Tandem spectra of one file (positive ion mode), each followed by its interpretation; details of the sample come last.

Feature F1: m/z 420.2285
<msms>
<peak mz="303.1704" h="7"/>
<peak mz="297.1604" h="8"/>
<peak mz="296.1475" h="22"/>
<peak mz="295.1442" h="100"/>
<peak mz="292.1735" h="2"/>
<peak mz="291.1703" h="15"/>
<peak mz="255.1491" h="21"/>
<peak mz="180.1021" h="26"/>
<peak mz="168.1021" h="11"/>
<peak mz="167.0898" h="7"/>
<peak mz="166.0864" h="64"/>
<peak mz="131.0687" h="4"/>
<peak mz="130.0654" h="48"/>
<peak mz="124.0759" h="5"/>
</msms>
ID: Peaks explained: 295.1442 C18H19N2O2+, 166.0864 C9H12NO2+. Ion formula probably C25H30N3O3+. Estimated probability 0.61. Eluted at 251 s.

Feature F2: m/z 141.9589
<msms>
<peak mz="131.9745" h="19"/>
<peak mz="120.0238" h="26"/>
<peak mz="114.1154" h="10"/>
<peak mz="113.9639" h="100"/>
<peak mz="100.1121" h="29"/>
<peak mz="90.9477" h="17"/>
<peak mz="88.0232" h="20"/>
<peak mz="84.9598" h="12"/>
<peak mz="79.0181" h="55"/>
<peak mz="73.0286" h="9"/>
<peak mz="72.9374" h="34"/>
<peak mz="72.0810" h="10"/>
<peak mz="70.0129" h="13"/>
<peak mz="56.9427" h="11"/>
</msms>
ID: Reads as iron adduct ion (FeC3H4NO2+). Estimated probability 0.97. Eluted at 251 s.

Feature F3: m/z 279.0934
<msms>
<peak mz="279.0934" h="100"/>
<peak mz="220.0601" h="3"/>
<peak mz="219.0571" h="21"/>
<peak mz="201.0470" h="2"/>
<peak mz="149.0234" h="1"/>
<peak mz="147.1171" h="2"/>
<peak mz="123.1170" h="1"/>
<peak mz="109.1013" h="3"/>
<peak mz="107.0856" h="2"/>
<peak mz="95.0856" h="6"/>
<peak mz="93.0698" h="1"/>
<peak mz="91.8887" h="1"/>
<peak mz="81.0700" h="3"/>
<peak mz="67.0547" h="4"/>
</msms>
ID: The ion is C18H16OP+. Eluted at 252 s.

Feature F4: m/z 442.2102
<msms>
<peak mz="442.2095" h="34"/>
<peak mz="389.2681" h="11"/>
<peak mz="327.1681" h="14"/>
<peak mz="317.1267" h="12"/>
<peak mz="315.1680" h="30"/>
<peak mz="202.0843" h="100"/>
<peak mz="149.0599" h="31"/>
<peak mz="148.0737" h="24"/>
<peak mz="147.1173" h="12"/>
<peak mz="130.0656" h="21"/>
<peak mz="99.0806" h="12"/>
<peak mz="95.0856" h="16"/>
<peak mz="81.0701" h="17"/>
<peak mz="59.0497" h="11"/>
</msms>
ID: Ion formula probably C18H36NO9S+. This scan alone may not settle the call. Estimated probability 0.88. Eluted at 253 s.

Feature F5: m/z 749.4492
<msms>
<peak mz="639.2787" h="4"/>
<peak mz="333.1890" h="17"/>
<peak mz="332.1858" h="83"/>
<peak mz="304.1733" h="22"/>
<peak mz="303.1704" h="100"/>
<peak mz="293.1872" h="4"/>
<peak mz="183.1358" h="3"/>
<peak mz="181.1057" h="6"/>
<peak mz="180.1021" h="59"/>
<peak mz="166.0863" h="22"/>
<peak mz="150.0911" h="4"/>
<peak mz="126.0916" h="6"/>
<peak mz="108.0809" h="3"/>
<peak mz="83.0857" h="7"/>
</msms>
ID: Fragments with one fitting formula: 126.0916 C7H12NO+, 83.0857 C6H11+. Eluted at 253 s.

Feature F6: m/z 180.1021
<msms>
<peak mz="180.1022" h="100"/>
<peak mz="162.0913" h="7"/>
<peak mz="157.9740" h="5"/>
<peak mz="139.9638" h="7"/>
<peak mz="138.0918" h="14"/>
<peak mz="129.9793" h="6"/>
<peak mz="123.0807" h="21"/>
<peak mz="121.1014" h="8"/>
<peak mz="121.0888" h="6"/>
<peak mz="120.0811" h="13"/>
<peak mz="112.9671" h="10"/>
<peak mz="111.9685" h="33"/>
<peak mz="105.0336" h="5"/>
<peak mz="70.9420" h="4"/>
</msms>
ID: Precursor loses H2O to 162.0913, C2H2O to 138.0918, C2H4O2 to 120.0811. Main product ions: 138.0918 C8H12NO+, 123.0807 C8H11O+, 120.0811 C8H10N+. The ion is C10H14NO2+. Estimated probability 1.00. Eluted at 254 s.

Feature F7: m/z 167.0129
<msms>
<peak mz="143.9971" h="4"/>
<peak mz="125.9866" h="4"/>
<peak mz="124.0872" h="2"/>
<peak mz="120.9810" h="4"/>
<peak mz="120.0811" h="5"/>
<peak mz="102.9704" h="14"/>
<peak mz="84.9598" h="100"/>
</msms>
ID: Reads as inorganic or metal-containing ion. Estimated probability 0.80. Eluted at 255 s.

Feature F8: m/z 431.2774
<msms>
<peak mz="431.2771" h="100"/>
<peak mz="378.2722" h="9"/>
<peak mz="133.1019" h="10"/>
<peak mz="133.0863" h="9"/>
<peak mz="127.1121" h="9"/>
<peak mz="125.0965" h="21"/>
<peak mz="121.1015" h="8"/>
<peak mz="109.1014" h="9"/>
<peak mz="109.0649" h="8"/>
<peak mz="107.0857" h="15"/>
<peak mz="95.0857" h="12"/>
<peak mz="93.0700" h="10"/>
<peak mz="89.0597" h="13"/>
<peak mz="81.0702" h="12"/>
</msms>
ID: Main product ions: 125.0965 C8H13O+, 107.0857 C8H11+. Ion formula probably C24H40NaO5+. Estimated probability 0.79. Eluted at 256 s.

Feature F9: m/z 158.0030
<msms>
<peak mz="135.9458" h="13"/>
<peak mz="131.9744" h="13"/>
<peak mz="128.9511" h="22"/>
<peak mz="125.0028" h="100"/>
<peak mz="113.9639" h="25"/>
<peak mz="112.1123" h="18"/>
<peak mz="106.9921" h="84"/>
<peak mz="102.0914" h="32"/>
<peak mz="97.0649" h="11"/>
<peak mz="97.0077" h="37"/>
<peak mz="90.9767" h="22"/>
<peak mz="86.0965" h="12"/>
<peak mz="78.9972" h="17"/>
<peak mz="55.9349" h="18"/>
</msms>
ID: Unassigned. Eluted at 259 s.

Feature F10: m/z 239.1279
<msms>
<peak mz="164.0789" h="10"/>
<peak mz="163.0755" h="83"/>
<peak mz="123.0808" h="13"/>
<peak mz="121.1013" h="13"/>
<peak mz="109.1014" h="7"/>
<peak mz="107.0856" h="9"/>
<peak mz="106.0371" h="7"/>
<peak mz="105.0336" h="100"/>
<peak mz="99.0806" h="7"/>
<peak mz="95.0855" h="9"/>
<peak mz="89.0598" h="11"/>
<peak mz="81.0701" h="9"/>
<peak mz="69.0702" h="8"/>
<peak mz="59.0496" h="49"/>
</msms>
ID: Peaks explained: 163.0755 C10H11O2+, 123.0808 C8H11O+, 105.0336 C7H5O+, 59.0496 C3H7O+. Likely formula C13H18O4 ([M+H]+, ion C13H19O4+). Estimated probability 0.90. Eluted at 259 s.
Structure candidates for C13H18O4 [M+H]+, most likely first: 14% 2-[2-(2-methoxyethoxy)ethoxy]-1-phenylethanone, COCCOCCOCC(=O)c1ccccc1; 9% 1-(2-hydroxypropoxy)propan-2-yl benzoate, CC(O)COCC(C)OC(=O)c1ccccc1; 77% not listed

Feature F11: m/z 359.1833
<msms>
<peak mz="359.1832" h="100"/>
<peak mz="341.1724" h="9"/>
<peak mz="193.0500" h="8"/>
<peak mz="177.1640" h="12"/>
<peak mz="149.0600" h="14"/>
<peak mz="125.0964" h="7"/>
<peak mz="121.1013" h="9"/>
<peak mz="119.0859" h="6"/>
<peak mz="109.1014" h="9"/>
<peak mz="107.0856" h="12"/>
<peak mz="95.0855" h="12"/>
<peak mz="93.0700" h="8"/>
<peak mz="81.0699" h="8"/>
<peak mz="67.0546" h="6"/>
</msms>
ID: Precursor loses H2O to 341.1724. Assigned ions: 341.1724 C19H26NaO4+, 177.1640 C13H21+, 149.0600 C9H9O2+, 121.1013 C9H13+, 107.0856 C8H11+, 95.0855 C7H11+. Ion formula probably C19H28NaO5+. Estimated probability 0.60. Eluted at 259 s.

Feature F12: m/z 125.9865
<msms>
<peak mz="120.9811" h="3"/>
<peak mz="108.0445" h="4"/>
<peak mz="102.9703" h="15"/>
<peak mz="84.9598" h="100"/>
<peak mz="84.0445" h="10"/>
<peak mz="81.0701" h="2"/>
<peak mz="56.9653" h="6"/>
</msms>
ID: Reads as calcium adduct ion (CaC3H4NO2+). Estimated probability 0.65. Eluted at 260 s.

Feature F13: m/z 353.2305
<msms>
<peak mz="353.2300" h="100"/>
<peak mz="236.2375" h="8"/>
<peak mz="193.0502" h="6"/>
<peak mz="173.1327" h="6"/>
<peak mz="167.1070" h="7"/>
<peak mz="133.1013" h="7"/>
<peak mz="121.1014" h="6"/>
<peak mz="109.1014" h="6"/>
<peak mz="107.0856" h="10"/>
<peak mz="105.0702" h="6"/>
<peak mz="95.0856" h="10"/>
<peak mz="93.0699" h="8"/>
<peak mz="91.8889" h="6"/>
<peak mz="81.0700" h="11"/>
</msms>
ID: Ion formula probably C18H34NaO5+. This scan alone may not settle the call. Estimated probability 0.86. Eluted at 261 s.

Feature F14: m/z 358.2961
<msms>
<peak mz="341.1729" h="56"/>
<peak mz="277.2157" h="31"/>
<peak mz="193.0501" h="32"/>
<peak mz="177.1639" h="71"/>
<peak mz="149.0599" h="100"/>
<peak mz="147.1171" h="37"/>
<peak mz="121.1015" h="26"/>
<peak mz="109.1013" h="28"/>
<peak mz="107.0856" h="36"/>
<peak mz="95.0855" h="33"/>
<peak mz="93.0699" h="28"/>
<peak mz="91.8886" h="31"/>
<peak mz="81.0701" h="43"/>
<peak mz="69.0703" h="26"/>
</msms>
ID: Ion formula probably C20H40NO4+. This scan alone may not settle the call. Estimated probability 0.83. Eluted at 261 s.

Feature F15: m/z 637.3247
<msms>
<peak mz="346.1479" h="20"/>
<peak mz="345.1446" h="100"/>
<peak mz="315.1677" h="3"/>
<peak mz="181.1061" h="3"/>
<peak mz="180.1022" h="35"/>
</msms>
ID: Fragments: 345.1446 C18H21N2O5+, 180.1022 C10H14NO2+. Ion formula probably C34H45N4O8+. Estimated probability 0.64. Eluted at 262 s.

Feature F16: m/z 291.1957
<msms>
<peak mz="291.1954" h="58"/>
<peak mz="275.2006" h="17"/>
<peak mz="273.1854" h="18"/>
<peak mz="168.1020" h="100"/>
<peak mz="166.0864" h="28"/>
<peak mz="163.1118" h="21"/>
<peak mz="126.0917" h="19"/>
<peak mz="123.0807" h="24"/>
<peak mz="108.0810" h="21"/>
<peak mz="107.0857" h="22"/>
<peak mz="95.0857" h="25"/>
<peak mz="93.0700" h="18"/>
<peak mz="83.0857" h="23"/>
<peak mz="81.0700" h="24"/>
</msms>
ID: Precursor loses H2O to 273.1854. Fragment formulas: 123.0807 C8H11O+, 95.0857 C7H11+, 81.0700 C6H9+. The ion is C18H27O3+. Estimated probability 1.00. Eluted at 267 s.

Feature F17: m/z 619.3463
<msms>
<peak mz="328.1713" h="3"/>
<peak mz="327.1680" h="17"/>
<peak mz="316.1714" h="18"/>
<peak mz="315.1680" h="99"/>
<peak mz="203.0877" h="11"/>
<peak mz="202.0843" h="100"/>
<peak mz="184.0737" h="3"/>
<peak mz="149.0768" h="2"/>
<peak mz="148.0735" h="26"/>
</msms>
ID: Fragment formulas: 315.1680 C16H24N2NaO3+, 202.0843 C10H13NNaO2+, 148.0735 C7H11NNaO+. Likely Stercobilinogen, CCC1C(=O)NC(Cc2[nH]c(Cc3[nH]c(CC4NC(=O)C(C)C4CC)c(C)c3CCC(=O)O)c(CCC(=O)O)c2C)C1C (C33H48N4O6, [M+Na]+). Estimated probability 0.77. Eluted at 268 s.
Structure candidates for C33H48N4O6 [M+Na]+, most likely first: 77% Stercobilinogen, CCC1C(=O)NC(Cc2[nH]c(Cc3[nH]c(CC4NC(=O)C(C)C4CC)c(C)c3CCC(=O)O)c(CCC(=O)O)c2C)C1C; 23% not listed

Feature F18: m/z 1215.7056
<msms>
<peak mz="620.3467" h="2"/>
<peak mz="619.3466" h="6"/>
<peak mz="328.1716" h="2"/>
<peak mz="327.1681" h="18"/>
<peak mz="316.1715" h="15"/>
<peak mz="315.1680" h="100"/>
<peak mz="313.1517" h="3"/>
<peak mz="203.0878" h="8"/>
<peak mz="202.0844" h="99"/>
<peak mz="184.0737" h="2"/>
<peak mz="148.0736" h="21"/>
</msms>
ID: Ion formula probably C66H96N8NaO12+. Estimated probability 0.88. Eluted at 269 s.
Structure candidates for C33H48N4O6 [2M+Na]+, most likely first: 30% Stercobilinogen, CCC1C(=O)NC(Cc2[nH]c(Cc3[nH]c(CC4NC(=O)C(C)C4CC)c(C)c3CCC(=O)O)c(CCC(=O)O)c2C)C1C; 70% not listed

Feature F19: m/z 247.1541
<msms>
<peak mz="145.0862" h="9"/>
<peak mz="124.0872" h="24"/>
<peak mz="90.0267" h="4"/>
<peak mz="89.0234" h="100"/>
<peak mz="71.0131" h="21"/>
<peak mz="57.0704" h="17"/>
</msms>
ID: Peaks explained: 89.0234 C3H5O3+, 71.0131 C3H3O2+. Tentatively dibutyl (s)-malate, CCCCOC(=O)CC(O)C(=O)OCCCC (C12H22O5, [M+H]+). Likely class: Hydroxy acids and derivatives. Estimated probability 0.67. Eluted at 269 s.
Structure candidates for C12H22O5 [M+H]+, most likely first: 67% dibutyl (s)-malate, CCCCOC(=O)CC(O)C(=O)OCCCC; 33% not listed

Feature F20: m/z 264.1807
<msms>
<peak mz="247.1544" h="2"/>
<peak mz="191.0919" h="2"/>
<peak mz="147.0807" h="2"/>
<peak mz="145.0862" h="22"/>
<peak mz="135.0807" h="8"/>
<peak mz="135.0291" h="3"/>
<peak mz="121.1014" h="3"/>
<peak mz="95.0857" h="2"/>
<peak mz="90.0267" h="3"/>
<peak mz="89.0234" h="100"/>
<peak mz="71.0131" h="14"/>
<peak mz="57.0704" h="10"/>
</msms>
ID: Peaks explained: 145.0862 C7H13O3+, 135.0807 C9H11O+, 89.0234 C3H5O3+, 71.0131 C3H3O2+, 57.0704 C4H9+. Likely dibutyl (s)-malate, CCCCOC(=O)CC(O)C(=O)OCCCC (C12H22O5, [M+NH4]+). Estimated probability 0.72. Eluted at 271 s.
Structure candidates for C12H22O5 [M+NH4]+, most likely first: 72% dibutyl (s)-malate, CCCCOC(=O)CC(O)C(=O)OCCCC; 28% not listed

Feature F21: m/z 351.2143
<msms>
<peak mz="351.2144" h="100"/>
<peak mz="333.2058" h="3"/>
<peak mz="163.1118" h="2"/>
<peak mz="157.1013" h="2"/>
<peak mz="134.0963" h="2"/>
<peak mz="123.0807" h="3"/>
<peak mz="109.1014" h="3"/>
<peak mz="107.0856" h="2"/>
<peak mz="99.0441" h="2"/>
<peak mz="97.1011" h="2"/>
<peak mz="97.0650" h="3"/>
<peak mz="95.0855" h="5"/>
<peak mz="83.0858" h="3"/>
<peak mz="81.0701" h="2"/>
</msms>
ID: Likely formula C18H32O5 ([M+Na]+, ion C18H32NaO5+). This scan alone may not settle the call. Estimated probability 0.75. Eluted at 272 s.

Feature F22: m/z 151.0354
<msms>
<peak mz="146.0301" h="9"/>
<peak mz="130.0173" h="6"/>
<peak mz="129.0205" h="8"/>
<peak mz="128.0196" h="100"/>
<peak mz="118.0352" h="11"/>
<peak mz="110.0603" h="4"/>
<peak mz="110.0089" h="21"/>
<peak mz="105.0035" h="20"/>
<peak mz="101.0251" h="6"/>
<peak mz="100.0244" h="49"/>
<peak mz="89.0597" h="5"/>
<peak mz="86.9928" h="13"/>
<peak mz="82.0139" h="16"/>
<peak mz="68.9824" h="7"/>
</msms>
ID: Reads as magnesium adduct ion (MgC5H7N2O2+). Estimated probability 0.79. Eluted at 273 s.

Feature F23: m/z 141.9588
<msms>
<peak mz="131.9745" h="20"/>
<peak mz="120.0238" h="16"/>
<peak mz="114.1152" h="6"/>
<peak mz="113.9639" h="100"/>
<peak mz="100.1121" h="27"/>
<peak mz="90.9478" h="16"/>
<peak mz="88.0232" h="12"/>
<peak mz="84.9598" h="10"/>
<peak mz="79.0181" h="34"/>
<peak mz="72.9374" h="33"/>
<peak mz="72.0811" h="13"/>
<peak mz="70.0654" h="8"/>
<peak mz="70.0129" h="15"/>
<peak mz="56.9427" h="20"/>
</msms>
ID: Reads as iron adduct ion (FeC3H4NO2+). Estimated probability 0.97. Eluted at 273 s.

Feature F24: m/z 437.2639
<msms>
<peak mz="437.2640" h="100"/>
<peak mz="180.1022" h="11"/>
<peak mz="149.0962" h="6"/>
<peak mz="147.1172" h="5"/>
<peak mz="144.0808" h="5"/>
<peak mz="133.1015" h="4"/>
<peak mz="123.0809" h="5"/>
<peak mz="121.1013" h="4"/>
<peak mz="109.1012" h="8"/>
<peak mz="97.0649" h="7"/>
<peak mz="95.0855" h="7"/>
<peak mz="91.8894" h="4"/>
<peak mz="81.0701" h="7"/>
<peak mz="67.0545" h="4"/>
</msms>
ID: Fragments with one fitting formula: 149.0962 C10H13O+, 147.1172 C11H15+, 144.0808 C10H10N+, 123.0809 C8H11O+, 109.1012 C8H13+, 97.0649 C6H9O+, 95.0855 C7H11+, 81.0701 C6H9+. Ranked ion formulas (unconfirmed): C23H37N2O6+, score 0.21. Eluted at 275 s.

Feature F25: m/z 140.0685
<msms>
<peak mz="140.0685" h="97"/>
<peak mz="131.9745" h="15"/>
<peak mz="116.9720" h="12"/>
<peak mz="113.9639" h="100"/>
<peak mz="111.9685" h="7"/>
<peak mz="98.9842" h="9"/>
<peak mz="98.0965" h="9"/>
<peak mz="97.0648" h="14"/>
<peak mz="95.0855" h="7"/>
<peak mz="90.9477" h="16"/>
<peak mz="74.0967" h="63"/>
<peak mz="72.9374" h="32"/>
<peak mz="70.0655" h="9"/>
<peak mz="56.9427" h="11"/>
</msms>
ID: Fragments with one fitting formula: 70.0655 C4H8N+. Eluted at 276 s.

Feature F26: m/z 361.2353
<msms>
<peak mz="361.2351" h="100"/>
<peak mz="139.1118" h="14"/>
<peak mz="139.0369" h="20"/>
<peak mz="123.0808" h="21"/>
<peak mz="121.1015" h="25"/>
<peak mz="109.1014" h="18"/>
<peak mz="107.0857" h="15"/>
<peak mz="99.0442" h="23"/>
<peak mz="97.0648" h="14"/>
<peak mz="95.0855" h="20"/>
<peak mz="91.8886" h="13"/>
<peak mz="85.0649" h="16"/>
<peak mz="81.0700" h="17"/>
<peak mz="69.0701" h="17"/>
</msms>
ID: Fragment formulas: 121.1015 C9H13+, 99.0442 C5H7O2+. Likely formula C20H34O4 ([M+Na]+, ion C20H34NaO4+). Estimated probability 0.73. Eluted at 276 s.
Structure candidates for C20H34O4 [M+Na]+, most likely first: 10% aphidicolin, CC1(CO)C(O)CCC2(C)C1CCC1CC3CC12CCC3(O)CO; 90% not listed

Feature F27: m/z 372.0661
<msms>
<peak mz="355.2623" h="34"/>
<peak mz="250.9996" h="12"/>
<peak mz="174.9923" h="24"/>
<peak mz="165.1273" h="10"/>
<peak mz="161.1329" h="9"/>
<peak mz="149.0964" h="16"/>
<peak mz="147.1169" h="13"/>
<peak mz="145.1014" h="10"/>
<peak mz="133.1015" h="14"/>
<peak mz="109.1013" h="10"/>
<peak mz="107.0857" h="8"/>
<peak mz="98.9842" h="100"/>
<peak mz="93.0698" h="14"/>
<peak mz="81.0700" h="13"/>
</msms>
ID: Fragment formulas: 174.9923 C8H5ClNaO+, 149.0964 C10H13O+, 133.1015 C10H13+, 93.0698 C7H9+. Ion formula probably C16H22Cl3NNaO+. Estimated probability 0.57. Eluted at 277 s.
Structure candidates for C16H22Cl3NO [M+Na]+, most likely first: 38% reticulidin B, CC12CC(C=CN=C(Cl)Cl)=CCC1C(C)(C)C(Cl)C(O)C2; 4% CC12C=C(C=CN=C(Cl)Cl)CCC1C(C)(C)C(Cl)C(O)C2; 58% not listed

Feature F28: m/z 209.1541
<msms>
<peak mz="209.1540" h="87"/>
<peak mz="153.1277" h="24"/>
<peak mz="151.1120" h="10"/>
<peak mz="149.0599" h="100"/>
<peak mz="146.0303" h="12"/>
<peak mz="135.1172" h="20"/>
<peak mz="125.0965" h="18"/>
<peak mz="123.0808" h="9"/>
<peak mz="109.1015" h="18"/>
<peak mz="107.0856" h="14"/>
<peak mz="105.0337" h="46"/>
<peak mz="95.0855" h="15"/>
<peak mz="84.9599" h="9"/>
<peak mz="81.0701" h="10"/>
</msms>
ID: Main product ions: 153.1277 C10H17O+, 135.1172 C10H15+, 125.0965 C8H13O+, 105.0337 C7H5O+. Ion formula probably C13H21O2+. Estimated probability 0.67. Eluted at 278 s.

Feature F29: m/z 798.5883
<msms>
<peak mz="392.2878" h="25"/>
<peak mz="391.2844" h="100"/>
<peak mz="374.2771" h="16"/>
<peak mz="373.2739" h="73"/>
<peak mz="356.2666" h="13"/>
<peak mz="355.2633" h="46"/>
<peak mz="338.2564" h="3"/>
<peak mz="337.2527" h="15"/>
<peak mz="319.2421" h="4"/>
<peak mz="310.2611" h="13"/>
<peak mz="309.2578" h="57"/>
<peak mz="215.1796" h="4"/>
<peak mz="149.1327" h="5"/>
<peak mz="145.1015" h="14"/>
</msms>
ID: Likely 12-Ketolithocholic acid, CC(CCC(=O)O)C1CCC2C3CCC4CC(O)CCC4(C)C3CC(=O)C12C or a close isomer (C24H38O4, [2M+NH4]+). Another ion of the same compound would help confirm this. Estimated probability 0.78. Eluted at 281 s.

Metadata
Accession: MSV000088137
